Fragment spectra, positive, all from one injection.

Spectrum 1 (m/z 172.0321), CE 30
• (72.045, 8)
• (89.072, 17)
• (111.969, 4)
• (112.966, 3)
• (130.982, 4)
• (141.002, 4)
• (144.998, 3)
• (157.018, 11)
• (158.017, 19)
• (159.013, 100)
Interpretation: No confident formula. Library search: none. RT = 1150 s

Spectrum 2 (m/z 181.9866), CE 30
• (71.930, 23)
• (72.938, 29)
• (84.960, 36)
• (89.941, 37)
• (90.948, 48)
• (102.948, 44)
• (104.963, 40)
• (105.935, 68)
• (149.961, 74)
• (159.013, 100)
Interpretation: Reads as inorganic or metal-containing ion. Estimated probability 0.80. RT = 1161 s

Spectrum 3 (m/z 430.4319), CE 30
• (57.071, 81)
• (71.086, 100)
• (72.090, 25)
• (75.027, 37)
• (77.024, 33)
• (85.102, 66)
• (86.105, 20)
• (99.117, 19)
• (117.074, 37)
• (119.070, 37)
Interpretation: By mass alone: 119.070 C5H11O3+, 99.117 C7H15+, 85.102 C6H13+, 77.024 C2H5O3+. No confident formula. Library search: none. RT = 1162 s

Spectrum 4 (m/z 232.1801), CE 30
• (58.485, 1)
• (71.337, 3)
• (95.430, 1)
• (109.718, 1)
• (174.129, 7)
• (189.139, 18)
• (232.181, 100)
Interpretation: Tentative composition C14H22N3+. Estimated probability 0.81. RT = 1214 s.
Peaks: 174.129 = C12H16N+ (C2H6N2 lost) | 189.139 = C12H17N2+ (C2H5N lost) | 232.181 = C14H22N3+ (precursor)

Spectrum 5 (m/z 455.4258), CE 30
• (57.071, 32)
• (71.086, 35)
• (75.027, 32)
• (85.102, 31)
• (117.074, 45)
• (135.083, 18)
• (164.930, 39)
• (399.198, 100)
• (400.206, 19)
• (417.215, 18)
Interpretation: By mass alone: 85.102 C6H13+. No confident formula. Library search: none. RT = 1220 s

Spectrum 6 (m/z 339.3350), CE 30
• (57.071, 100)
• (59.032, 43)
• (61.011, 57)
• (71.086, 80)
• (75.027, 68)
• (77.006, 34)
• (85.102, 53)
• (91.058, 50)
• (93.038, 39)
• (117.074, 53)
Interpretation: By mass alone: 85.102 C6H13+. No confident formula. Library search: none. RT = 1225 s

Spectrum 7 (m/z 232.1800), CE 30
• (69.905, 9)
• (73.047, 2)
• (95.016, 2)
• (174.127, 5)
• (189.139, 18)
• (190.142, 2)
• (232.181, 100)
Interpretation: Tentative composition C14H22N3+. This scan alone may not settle the call. RT = 1226 s

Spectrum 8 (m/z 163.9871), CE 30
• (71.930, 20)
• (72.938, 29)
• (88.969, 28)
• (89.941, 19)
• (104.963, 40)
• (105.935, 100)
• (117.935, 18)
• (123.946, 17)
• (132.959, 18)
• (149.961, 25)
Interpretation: Reads as inorganic or metal-containing ion. Estimated probability 0.80. RT = 1238 s

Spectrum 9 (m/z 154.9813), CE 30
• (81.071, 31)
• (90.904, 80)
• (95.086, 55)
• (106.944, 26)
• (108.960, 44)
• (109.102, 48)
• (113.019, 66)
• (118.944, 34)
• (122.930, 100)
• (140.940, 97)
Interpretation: No confident formula. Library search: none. RT = 1238 s

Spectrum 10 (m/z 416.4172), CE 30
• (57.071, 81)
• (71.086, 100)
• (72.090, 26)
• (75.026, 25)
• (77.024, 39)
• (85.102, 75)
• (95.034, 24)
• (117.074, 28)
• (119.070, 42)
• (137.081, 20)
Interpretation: By mass alone: 137.081 C5H13O4+, 119.070 C5H11O3+, 85.102 C6H13+, 77.024 C2H5O3+. No confident formula. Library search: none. RT = 1248 s

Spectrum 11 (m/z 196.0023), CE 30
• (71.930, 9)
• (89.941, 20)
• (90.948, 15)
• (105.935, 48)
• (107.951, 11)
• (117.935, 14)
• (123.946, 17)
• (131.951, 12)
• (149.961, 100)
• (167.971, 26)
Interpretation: Reads as inorganic or metal-containing ion. Estimated probability 0.80. RT = 1253 s

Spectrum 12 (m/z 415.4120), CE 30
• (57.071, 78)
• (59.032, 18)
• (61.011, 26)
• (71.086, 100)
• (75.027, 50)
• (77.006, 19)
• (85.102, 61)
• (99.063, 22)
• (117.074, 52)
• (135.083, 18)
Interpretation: By mass alone: 85.102 C6H13+. No confident formula. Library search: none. RT = 1260 s

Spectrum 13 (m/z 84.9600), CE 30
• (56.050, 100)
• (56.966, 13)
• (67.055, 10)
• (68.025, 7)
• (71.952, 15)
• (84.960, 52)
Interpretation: Precursor loses CO to 56.966. No confident formula. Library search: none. RT = 1261 s

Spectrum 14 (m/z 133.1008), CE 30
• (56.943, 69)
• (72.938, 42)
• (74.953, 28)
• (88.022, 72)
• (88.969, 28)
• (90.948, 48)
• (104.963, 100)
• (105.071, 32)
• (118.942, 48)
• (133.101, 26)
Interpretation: Reads as inorganic or metal-containing ion. Estimated probability 0.80. RT = 1277 s

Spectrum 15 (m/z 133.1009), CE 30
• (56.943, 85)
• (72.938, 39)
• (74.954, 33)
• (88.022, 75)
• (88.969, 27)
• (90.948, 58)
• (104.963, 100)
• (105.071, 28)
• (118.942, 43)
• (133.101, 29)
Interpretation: Reads as inorganic or metal-containing ion. Estimated probability 0.80. RT = 1340 s

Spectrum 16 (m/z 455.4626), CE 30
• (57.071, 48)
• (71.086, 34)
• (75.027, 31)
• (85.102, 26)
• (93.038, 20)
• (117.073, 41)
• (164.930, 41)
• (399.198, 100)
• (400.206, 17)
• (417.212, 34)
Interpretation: By mass alone: 85.102 C6H13+, 71.086 C5H11+. No confident formula. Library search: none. RT = 1371 s

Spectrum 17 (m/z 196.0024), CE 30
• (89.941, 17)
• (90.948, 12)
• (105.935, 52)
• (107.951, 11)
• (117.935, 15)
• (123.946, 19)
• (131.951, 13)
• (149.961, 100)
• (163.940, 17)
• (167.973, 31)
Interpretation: Reads as inorganic or metal-containing ion. Estimated probability 0.80. RT = 1395 s

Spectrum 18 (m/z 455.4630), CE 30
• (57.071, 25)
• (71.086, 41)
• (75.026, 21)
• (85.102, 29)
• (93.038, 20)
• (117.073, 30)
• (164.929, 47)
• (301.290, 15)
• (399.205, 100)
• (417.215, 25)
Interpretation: By mass alone: 85.102 C6H13+. No confident formula. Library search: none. RT = 1408 s

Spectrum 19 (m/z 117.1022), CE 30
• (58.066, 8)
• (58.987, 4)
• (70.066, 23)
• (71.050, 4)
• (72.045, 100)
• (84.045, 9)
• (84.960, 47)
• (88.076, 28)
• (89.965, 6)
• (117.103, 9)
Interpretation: Ion C5H13N2O+, likely [M+H]+ of C5H12N2O; structure open. Estimated probability 0.90. The spectrum may be mixed. RT = 1409 s.
Peaks: 58.066 = C3H8N+ (C2H5NO lost) | 70.066 = C4H8N+ (CH5NO lost) | 71.050 = C4H7O+ (CH6N2 lost) | 72.045 = C3H6NO+ (C2H7N lost) | 88.076 = C4H10NO+ (CH3N lost) | 117.103 = C5H13N2O+ (precursor)
Possible structures for C5H12N2O [M+H]+ (probability): Tetramethylurea, CN(C)C(=O)N(C)C 53% | 3-amino-N,N-dimethylpropanamide, CN(C)C(=O)CCN 3% | something else 44%

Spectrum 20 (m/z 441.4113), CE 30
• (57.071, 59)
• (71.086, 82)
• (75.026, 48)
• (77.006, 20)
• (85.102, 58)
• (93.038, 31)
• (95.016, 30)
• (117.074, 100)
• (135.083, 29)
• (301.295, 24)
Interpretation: No confident formula. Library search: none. RT = 1412 s

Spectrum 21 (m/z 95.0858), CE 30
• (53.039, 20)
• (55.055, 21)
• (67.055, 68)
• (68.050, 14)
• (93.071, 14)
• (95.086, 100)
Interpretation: Precursor loses C2H4 to 67.055, C3H6 to 53.039. By mass alone: 55.055 C4H7+. No confident formula. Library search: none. RT = 1445 s

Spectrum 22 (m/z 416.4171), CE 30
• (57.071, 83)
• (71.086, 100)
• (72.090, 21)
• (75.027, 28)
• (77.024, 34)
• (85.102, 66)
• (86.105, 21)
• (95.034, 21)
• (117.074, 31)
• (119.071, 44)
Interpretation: By mass alone: 119.071 C5H11O3+, 85.102 C6H13+, 77.024 C2H5O3+. No confident formula. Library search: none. RT = 1511 s

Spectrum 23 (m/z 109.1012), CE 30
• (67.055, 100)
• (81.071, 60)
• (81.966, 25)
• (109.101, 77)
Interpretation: Tentative composition C8H13+. Estimated probability 0.76. RT = 1531 s.
Peaks: 67.055 = C5H7+ (C3H6 lost) | 81.071 = C6H9+ (C2H4 lost) | 109.101 = C8H13+ (precursor)

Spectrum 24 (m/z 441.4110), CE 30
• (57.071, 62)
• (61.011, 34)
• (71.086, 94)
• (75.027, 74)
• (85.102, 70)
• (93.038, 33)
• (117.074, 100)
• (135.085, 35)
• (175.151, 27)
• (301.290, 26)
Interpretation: By mass alone: 85.102 C6H13+. No confident formula. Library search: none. RT = 1532 s

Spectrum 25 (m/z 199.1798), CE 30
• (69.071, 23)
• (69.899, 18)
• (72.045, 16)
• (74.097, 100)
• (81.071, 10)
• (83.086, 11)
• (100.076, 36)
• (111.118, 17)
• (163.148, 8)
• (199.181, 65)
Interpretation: Ion C11H23N2O+, likely [M+H]+ of C11H22N2O; structure open. Class: Organic carbonic acids and derivatives. Estimated probability 0.89. RT = 1533 s.
Peaks: 69.071 = C5H9+ | 72.045 = C3H6NO+ | 74.097 = C4H12N+ | 81.071 = C6H9+ | 83.086 = C6H11+ | 100.076 = C5H10NO+ (C6H13N lost) | 111.118 = C8H15+ (C3H8N2O lost) | 199.181 = C11H23N2O+ (precursor)
Possible structures for C11H22N2O [M+H]+ (probability): 3-cyclohexyl-1,1-diethylurea, CCN(CC)C(=O)NC1CCCCC1 20% | something else 80%

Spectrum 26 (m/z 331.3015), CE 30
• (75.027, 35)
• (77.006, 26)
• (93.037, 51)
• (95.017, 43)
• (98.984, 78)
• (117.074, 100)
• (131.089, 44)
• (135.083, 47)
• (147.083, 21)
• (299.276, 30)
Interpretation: No confident formula. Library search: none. RT = 1537 s

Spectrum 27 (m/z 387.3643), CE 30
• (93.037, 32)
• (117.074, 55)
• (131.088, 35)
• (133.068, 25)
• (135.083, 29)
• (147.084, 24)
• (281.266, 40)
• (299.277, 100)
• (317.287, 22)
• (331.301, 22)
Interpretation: No confident formula. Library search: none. RT = 1551 s

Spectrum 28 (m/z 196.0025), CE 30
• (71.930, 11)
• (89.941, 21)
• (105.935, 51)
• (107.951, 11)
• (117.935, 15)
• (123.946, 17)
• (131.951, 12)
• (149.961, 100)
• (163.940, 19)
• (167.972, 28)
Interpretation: Reads as inorganic or metal-containing ion. Estimated probability 0.80. RT = 1554 s

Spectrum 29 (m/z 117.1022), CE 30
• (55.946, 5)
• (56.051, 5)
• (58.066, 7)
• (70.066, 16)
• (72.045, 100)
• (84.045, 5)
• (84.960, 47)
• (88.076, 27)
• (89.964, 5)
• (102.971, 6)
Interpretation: [M+H]+ of C5H12N2O; best candidate, uncertain: Tetramethylurea, CN(C)C(=O)N(C)C. This scan alone may not settle the call. Estimated probability 0.61. The spectrum may be mixed. RT = 1557 s.
Peaks: 56.051 = C3H6N+ (C2H7NO lost) | 58.066 = C3H8N+ (C2H5NO lost) | 70.066 = C4H8N+ (CH5NO lost) | 72.045 = C3H6NO+ (C2H7N lost) | 88.076 = C4H10NO+ (CH3N lost)
Possible structures for C5H12N2O [M+H]+ (probability): Tetramethylurea, CN(C)C(=O)N(C)C 61% | something else 39%

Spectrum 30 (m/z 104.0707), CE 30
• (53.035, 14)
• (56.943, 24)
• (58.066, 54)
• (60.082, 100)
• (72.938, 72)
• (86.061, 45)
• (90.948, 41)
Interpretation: Tentative composition C4H10NO2+. Another ion of the same compound would help confirm this. Estimated probability 0.85. RT = 1590 s.
Peaks: 58.066 = C3H8N+ (CH2O2 lost) | 60.082 = C3H10N+ (CO2 lost) | 86.061 = C4H8NO+ (H2O lost)

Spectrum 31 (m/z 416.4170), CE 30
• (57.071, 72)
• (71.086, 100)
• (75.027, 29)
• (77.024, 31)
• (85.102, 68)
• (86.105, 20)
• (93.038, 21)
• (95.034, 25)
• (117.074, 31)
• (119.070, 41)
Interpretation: By mass alone: 119.070 C5H11O3+, 85.102 C6H13+, 77.024 C2H5O3+. No confident formula. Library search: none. RT = 1599 s

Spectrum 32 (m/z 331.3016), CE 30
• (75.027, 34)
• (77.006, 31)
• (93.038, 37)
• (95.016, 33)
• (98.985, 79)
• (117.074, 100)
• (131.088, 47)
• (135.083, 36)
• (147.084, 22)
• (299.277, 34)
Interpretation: Precursor loses CH4O to 299.277. No confident formula. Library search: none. RT = 1624 s

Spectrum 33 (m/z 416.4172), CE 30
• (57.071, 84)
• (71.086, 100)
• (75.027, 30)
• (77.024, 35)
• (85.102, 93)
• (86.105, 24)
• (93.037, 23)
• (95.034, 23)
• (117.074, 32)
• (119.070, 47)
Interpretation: By mass alone: 119.070 C5H11O3+, 85.102 C6H13+, 77.024 C2H5O3+. No confident formula. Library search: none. RT = 1655 s

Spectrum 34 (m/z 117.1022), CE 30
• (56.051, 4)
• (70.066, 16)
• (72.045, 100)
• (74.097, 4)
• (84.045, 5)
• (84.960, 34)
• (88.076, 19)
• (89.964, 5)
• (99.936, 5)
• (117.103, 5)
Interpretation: Ion C5H13N2O+, likely [M+H]+ of C5H12N2O; structure open. Estimated probability 0.89. The spectrum may be mixed. RT = 1729 s.
Peaks: 56.051 = C3H6N+ (C2H7NO lost) | 70.066 = C4H8N+ (CH5NO lost) | 72.045 = C3H6NO+ (C2H7N lost) | 88.076 = C4H10NO+ (CH3N lost) | 117.103 = C5H13N2O+ (precursor)
Possible structures for C5H12N2O [M+H]+ (probability): Tetramethylurea, CN(C)C(=O)N(C)C 56% | something else 44%

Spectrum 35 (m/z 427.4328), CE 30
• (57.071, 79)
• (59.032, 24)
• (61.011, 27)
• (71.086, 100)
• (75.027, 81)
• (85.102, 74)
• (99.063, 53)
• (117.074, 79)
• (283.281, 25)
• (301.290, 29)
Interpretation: By mass alone: 85.102 C6H13+, 71.086 C5H11+. No confident formula. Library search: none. RT = 1800 s

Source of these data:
Species: Homo sapiens
Acquired on: Agilent 6545 QTOF
Extract: 80% methanol
Strain: MDA-MB-231
Genotype: control (empty vector)
Material: breast cancer cells
Sample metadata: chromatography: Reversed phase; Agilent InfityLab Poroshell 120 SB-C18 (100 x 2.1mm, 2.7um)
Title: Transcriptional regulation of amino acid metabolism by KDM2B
